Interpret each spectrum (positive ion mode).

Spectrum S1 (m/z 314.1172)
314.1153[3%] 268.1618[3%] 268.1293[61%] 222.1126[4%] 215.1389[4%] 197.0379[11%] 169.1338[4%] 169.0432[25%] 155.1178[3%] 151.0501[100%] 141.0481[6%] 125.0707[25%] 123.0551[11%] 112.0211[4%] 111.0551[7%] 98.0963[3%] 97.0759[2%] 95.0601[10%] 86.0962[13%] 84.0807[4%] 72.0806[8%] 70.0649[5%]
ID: Tentative composition C13H20N3O4S+. Estimated probability 0.53. Elutes at 3.4 min.
Fragment ions: 314.1153: C13H20N3O4S+ (precursor) | 268.1293: C12H18N3O4+ loss of CH2S | 197.0379: C8H9N2O2S+ | 169.1338: C9H17N2O+ | 169.0432: C7H9N2OS+ | 151.0501: C7H7N2O2+ | 141.0481: C6H9N2S+ | 125.0707: C6H9N2O+ | 123.0551: C6H7N2O+ | 111.0551: C5H7N2O+ | 95.0601: C5H7N2+ | 86.0962: C5H12N+ | 84.0807: C5H10N+ | 72.0806: C4H10N+ | 70.0649: C4H8N+

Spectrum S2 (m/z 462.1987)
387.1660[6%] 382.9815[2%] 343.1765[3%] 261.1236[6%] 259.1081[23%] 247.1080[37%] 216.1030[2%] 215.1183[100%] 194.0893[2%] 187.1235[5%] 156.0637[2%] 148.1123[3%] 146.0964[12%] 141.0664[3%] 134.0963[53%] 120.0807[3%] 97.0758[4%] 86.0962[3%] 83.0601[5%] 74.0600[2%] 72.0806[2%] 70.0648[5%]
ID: Fragments with one fitting formula: 146.0964 C10H12N+, 134.0963 C9H12N+. Elutes at 3.5 min.

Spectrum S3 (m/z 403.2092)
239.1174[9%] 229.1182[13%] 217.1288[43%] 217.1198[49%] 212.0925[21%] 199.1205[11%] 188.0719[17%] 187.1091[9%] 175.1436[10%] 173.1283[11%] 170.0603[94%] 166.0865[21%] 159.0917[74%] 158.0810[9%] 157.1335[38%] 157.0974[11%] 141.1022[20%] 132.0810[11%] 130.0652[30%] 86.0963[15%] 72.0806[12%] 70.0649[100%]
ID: Formula candidates: C19H27N6O4+, score 0.33. Fragments with one fitting formula: 173.1283 C8H17N2O2+, 166.0865 C9H12NO2+, 159.0917 C10H11N2+, 158.0810 C7H12NO3+, 157.1335 C8H17N2O+, 157.0974 C7H13N2O2+, 141.1022 C7H13N2O+, 132.0810 C9H10N+, 130.0652 C9H8N+, 86.0963 C5H12N+, 72.0806 C4H10N+, 70.0649 C4H8N+. Often a marker: 159.0917 (tryptophan immonium), 130.0652 (indole methylene), 70.0649 (proline immonium); isomers are possible. Elutes at 3.5 min.

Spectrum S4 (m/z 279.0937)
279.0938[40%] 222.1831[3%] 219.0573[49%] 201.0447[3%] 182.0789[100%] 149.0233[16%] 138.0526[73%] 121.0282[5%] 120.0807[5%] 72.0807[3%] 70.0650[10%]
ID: Tentative composition C18H16OP+. This scan alone may not settle the call. Much of the strong signal is not assigned to this ion. Elutes at 3.4 min.

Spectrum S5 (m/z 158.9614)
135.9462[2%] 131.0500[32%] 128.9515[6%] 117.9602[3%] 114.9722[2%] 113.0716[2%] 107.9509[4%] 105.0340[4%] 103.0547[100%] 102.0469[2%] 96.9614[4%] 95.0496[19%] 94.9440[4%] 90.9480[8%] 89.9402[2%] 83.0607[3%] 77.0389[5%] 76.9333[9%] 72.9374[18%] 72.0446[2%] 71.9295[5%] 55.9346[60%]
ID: Likely inorganic or metal-containing ion. This scan alone may not settle the call. Estimated probability 0.78. Elutes at 3.6 min.

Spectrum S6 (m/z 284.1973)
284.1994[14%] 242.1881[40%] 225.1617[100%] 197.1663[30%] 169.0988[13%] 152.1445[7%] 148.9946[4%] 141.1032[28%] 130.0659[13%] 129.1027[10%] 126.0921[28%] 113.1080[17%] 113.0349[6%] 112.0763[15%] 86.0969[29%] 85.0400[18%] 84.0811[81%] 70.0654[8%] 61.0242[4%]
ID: Fragments with one fitting formula: 113.0349 C4H5N2O2+, 86.0969 C5H12N+, 85.0400 C3H5N2O+, 84.0811 C5H10N+, 70.0654 C4H8N+. Often a marker: 86.0969 (leucine or isoleucine immonium), 84.0811 (lysine or pipecolate immonium); isomers are possible. Elutes at 3.6 min.

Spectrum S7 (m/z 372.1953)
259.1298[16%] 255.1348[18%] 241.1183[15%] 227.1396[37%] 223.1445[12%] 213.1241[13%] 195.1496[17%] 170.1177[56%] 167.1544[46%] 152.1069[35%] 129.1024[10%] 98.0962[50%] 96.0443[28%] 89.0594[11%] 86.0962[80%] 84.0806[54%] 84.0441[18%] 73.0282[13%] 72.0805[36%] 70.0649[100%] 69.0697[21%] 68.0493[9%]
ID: Formula candidates: C17H30N3O4S+, score 0.57. If right, neutral C17H29N3O4S, [M+H]+. If C17H30N3O4S+: fragments: 241.1183 C11H17N2O4+, 227.1396 C11H19N2O3+, 223.1445 C12H19N2O2+, 213.1241 C10H17N2O3+, 195.1496 C11H19N2O+, 170.1177 C9H16NO2+, 167.1544 C10H19N2+, 152.1069 C9H14NO+, 129.1024 C6H13N2O+, 98.0962 C6H12N+, 96.0443 C5H6NO+, 86.0962 C5H12N+, 84.0806 C5H10N+, 84.0441 C4H6NO+, 73.0282 C3H5O2+, 72.0805 C4H10N+, 70.0649 C4H8N+, 69.0697 C5H9+, 68.0493 C4H6N+. Elutes at 3.7 min.

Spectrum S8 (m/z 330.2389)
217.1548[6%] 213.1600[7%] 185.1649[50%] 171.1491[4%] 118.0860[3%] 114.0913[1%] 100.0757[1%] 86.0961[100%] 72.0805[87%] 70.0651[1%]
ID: C16H32N3O4+; most likely C16H31N3O4 as [M+H]+. No structure assigned. Estimated probability 0.98. Elutes at 3.6 min.
Chance of each structure for C16H31N3O4 [M+H]+: Leu-Val-Val, CC(C)CC(N)C(=O)NC(C(=O)NC(C(=O)O)C(C)C)C(C)C (11%) | Ile-Val-Val, CCC(C)C(N)C(=O)NC(C(=O)NC(C(=O)O)C(C)C)C(C)C (5%) | Val-Ile-Val, CCC(C)C(NC(=O)C(N)C(C)C)C(=O)NC(C(=O)O)C(C)C (5%) | Val-Leu-Val, CC(C)CC(NC(=O)C(N)C(C)C)C(=O)NC(C(=O)O)C(C)C (3%) | none of these (76%)
Fragment ions: 217.1548: C10H21N2O3+ | 213.1600: C11H21N2O2+ | 185.1649: C10H21N2O+ | 86.0961: C5H12N+ | 72.0805: C4H10N+

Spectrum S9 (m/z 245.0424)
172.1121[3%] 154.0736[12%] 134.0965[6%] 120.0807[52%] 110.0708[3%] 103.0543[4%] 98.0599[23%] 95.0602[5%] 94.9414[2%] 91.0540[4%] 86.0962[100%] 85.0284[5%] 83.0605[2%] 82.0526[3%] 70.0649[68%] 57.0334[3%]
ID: Formula candidates: C9H13N2O2S2+, score 0.34. Fragments with one fitting formula: 98.0599 C5H8NO+, 95.0602 C5H7N2+, 85.0284 C4H5O2+, 70.0649 C4H8N+. Often a marker: 70.0649 (proline immonium); isomers are possible. Elutes at 3.6 min.

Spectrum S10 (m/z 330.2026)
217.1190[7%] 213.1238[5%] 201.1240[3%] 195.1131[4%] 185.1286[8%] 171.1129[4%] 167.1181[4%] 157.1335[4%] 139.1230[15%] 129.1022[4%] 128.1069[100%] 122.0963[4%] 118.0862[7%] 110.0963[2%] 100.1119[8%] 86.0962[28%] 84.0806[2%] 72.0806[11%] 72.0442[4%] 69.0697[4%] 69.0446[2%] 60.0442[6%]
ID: C15H28N3O5+; most likely C15H27N3O5 as [M+H]+. No structure assigned. Estimated probability 0.84. Elutes at 3.5 min.
Fragment ions: 217.1190: C9H17N2O4+ | 213.1238: C10H17N2O3+ | 185.1286: C9H17N2O2+ | 171.1129: C8H15N2O2+ | 139.1230: C8H15N2+ | 129.1022: C6H13N2O+ | 128.1069: C7H14NO+ | 122.0963: C8H12N+ | 118.0862: C5H12NO2+ | 100.1119: C6H14N+ | 86.0962: C5H12N+ | 72.0806: C4H10N+ | 69.0697: C5H9+ | 60.0442: C2H6NO+

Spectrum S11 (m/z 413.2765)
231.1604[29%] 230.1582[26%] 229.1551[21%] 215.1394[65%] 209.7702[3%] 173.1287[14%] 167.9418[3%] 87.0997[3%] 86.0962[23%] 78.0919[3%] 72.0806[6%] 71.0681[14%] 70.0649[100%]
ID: C20H37N4O5+; most likely C20H36N4O5 as [M+H]+. No structure assigned. Estimated probability 0.84. Elutes at 3.7 min.
Fragment ions: 229.1551: C11H21N2O3+ | 215.1394: C10H19N2O3+ | 173.1287: C8H17N2O2+ | 86.0962: C5H12N+ | 72.0806: C4H10N+ | 70.0649: C4H8N+

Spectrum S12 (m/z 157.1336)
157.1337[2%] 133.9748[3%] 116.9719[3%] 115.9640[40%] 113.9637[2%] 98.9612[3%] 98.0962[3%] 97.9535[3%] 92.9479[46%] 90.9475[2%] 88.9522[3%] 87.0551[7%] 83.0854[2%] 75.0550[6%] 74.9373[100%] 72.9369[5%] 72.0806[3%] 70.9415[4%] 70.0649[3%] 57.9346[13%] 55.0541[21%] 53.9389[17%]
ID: Tentative composition C8H17N2O+. Possibly formed in the source. Much of the strong signal is not assigned to this ion. Elutes at 3.5 min.

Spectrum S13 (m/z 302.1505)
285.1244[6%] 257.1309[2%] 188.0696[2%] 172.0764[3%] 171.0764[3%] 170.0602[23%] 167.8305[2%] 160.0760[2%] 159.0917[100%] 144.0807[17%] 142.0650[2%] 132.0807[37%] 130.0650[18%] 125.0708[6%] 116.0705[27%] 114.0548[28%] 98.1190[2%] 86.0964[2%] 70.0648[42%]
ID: Likely trp-pro, NC(Cc1c[nH]c2ccccc12)C(=O)N1CCCC1C(=O)O or a close isomer (C16H19N3O3, [M+H]+). Estimated probability 0.82. Elutes at 3.5 min.
Chance of each structure for C16H19N3O3 [M+H]+: trp-pro, NC(Cc1c[nH]c2ccccc12)C(=O)N1CCCC1C(=O)O (82%) | none of these (18%)
Fragment ions: 170.0602: C11H8NO+ | 159.0917: C10H11N2+ | 144.0807: C10H10N+ | 132.0807: C9H10N+ | 130.0650: C9H8N+ | 125.0708: C6H9N2O+ | 116.0705: C5H10NO2+ | 114.0548: C5H8NO2+ | 70.0648: C4H8N+

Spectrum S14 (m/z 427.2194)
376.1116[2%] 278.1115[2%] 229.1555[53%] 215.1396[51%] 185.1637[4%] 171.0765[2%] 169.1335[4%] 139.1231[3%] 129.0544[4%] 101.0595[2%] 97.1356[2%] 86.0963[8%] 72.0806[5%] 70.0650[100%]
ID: Fragments with one fitting formula: 86.0963 C5H12N+, 70.0650 C4H8N+. Often a marker: 70.0650 (proline immonium); isomers are possible. Elutes at 3.7 min.

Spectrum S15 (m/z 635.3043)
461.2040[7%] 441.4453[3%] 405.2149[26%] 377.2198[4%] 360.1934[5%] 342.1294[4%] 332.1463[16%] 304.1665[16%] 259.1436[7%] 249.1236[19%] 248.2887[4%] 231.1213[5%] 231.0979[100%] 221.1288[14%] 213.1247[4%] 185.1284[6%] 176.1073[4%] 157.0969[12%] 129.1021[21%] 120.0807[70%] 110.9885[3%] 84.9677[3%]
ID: Fragments with one fitting formula: 157.0969 C7H13N2O2+, 129.1021 C6H13N2O+, 120.0807 C8H10N+. Often a marker: 120.0807 (phenylalanine immonium); isomers are possible. Elutes at 3.7 min.

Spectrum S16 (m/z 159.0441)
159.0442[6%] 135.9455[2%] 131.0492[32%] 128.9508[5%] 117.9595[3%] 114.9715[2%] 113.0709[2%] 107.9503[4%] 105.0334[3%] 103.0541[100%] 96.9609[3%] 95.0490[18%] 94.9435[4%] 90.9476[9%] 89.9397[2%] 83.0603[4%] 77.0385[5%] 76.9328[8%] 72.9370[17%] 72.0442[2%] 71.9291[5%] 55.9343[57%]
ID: C10H7O2+; most likely C10H6O2 as [M+H]+. No structure assigned. Estimated probability 0.75. Elutes at 3.6 min.
Chance of each structure for C10H6O2 [M+H]+: 1,2-Naphthoquinone, O=C1C=Cc2ccccc2C1=O (21%) | 1,4-Naphthoquinone, O=C1C=CC(=O)c2ccccc21 (18%) | azulene-1,8-dione, O=C1C=Cc2ccccc(=O)c21 (8%) | azulene-1,7-dione, O=C1C=Cc2cccc(=O)cc21 (6%) | azulene-1,5-dione, O=C1C=Cc2cc(=O)cccc21 (5%) | none of these (42%)
Fragment ions: 159.0442: C10H7O2+ (precursor) | 131.0492: C9H7O+ loss of CO | 103.0541: C8H7+ loss of C2O2 | 77.0385: C6H5+ loss of C4H2O2

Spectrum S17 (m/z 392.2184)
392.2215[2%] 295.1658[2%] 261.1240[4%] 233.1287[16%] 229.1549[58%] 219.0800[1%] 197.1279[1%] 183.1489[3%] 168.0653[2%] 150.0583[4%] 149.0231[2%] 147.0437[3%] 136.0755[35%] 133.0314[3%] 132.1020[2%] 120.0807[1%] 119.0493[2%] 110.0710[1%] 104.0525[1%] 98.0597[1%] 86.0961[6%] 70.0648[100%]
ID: Tentatively Tyr-Pro-Ile, CCC(C)C(NC(=O)C1CCCN1C(=O)C(N)Cc1ccc(O)cc1)C(=O)O or a related isomer (C20H29N3O5, [M+H]+). Estimated probability 0.53. Elutes at 3.7 min.
Chance of each structure for C20H29N3O5 [M+H]+: Tyr-Pro-Ile, CCC(C)C(NC(=O)C1CCCN1C(=O)C(N)Cc1ccc(O)cc1)C(=O)O (19%) | Tyr-Pro-Leu, CC(C)CC(NC(=O)C1CCCN1C(=O)C(N)Cc1ccc(O)cc1)C(=O)O (18%) | none of these (63%)
Fragment ions: 392.2215: C20H30N3O5+ (precursor) | 261.1240: C14H17N2O3+ | 233.1287: C13H17N2O2+ | 229.1549: C11H21N2O3+ | 136.0755: C8H10NO+ | 86.0961: C5H12N+ | 70.0648: C4H8N+

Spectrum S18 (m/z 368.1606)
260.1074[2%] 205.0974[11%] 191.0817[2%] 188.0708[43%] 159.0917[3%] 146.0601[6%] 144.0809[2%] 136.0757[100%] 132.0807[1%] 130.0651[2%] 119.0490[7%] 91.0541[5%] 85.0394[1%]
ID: Likely YW dipeptide, NC(Cc1ccc(O)cc1)C(=O)NC(Cc1c[nH]c2ccccc12)C(=O)O or a close isomer (C20H21N3O4, [M+H]+). Class: Carboxylic acids and derivatives. Estimated probability 0.75. Elutes at 3.7 min.
Chance of each structure for C20H21N3O4 [M+H]+: YW dipeptide, NC(Cc1ccc(O)cc1)C(=O)NC(Cc1c[nH]c2ccccc12)C(=O)O (75%) | none of these (25%)
Fragment ions: 205.0974: C11H13N2O2+ | 188.0708: C11H10NO2+ | 146.0601: C9H8NO+ | 136.0757: C8H10NO+ | 119.0490: C8H7O+ | 91.0541: C7H7+

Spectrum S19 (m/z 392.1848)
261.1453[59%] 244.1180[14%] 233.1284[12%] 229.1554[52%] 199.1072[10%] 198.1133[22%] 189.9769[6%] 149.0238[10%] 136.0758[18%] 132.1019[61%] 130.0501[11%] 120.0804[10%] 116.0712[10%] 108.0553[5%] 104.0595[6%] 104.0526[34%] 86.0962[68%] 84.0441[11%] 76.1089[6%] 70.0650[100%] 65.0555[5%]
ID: Fragments with one fitting formula: 136.0758 C8H10NO+, 132.1019 C6H14NO2+, 130.0501 C5H8NO3+, 120.0804 C8H10N+, 108.0553 C5H6N3+, 86.0962 C5H12N+, 84.0441 C4H6NO+, 70.0650 C4H8N+. Often a marker: 136.0758 (tyrosine immonium), 86.0962 (leucine or isoleucine immonium), 70.0650 (proline immonium); isomers are possible. Elutes at 3.5 min.

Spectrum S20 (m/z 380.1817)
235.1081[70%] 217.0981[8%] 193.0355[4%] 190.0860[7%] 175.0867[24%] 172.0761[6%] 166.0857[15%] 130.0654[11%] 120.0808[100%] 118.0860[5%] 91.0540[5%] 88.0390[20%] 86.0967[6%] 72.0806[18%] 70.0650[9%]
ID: Tentatively Asp-Phe-Val, CC(C)C(NC(=O)C(Cc1ccccc1)NC(=O)C(N)CC(=O)O)C(=O)O or a related isomer (C18H25N3O6, [M+H]+). Class: Polypeptides. Estimated probability 0.65. Elutes at 3.6 min.
Chance of each structure for C18H25N3O6 [M+H]+: Asp-Phe-Val, CC(C)C(NC(=O)C(Cc1ccccc1)NC(=O)C(N)CC(=O)O)C(=O)O (65%) | none of these (35%)
Fragment ions: 235.1081: C12H15N2O3+ | 190.0860: C11H12NO2+ | 175.0867: C10H11N2O+ | 172.0761: C11H10NO+ | 166.0857: C9H12NO2+ | 130.0654: C9H8N+ | 120.0808: C8H10N+ | 118.0860: C5H12NO2+ | 91.0540: C7H7+ | 88.0390: C3H6NO2+ | 86.0967: C5H12N+ | 72.0806: C4H10N+ | 70.0650: C4H8N+

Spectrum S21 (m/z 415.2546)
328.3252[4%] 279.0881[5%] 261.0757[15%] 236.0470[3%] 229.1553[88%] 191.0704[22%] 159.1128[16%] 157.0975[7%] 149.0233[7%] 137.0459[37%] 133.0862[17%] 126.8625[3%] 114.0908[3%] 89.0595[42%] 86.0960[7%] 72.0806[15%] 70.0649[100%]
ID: Fragments with one fitting formula: 159.1128 C7H15N2O2+, 157.0975 C7H13N2O2+, 137.0459 C5H5N4O+, 133.0862 C6H13O3+, 89.0595 C4H9O2+, 86.0960 C5H12N+, 72.0806 C4H10N+, 70.0649 C4H8N+. Often a marker: 133.0862 (polyethylene glycol unit), 89.0595 (polyethylene glycol unit), 70.0649 (proline immonium); isomers are possible. Elutes at 3.5 min.

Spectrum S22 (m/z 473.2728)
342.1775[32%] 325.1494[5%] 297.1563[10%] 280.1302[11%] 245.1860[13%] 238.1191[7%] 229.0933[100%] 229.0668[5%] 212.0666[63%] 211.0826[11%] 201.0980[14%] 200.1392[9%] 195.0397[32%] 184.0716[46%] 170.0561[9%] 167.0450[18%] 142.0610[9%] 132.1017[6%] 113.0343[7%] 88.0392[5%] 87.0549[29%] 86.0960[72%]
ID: Fragments with one fitting formula: 170.0561 C6H8N3O3+, 142.0610 C5H8N3O2+, 132.1017 C6H14NO2+, 113.0343 C4H5N2O2+, 87.0549 C3H7N2O+, 86.0960 C5H12N+. Elutes at 3.5 min.

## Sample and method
Species: Amycolatopsis japonicum
MS platform: Orbitrap ID-X
Preparation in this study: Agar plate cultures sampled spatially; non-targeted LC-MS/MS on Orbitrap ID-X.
This injection: setting: agar plate
Study: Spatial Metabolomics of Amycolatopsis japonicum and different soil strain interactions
